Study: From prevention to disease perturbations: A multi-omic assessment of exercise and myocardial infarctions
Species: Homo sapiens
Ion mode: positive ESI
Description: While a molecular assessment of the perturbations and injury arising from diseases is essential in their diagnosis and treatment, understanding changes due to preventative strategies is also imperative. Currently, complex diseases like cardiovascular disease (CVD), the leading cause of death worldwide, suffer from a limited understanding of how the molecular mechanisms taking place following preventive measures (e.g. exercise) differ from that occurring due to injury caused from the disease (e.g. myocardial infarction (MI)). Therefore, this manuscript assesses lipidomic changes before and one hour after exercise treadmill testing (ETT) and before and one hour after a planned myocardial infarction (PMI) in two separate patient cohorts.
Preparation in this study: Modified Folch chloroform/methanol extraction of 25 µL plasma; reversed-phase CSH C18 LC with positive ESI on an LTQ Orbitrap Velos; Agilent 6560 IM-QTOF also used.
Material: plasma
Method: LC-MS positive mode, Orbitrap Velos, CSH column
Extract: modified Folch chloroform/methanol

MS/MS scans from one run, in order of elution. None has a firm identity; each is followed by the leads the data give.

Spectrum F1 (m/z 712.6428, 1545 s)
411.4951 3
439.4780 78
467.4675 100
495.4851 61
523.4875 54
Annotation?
Ion formula C43H86NO6+; adduct and structure open. A better scan would help confirm this.

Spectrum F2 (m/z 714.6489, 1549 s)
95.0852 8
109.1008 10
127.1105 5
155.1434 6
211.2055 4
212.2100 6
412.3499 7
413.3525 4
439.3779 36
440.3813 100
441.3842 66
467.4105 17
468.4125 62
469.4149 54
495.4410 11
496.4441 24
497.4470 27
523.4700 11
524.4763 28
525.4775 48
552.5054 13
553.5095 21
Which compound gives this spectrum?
Best ion formula, uncertain: C43H86NO6+. The selected precursor is its M+2 isotope peak.

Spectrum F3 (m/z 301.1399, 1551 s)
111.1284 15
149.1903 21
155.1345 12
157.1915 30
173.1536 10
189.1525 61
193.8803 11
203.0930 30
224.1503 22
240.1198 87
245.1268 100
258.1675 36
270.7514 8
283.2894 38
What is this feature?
Best ion formula, uncertain: C16H22NaO4+. A better scan would help confirm this.
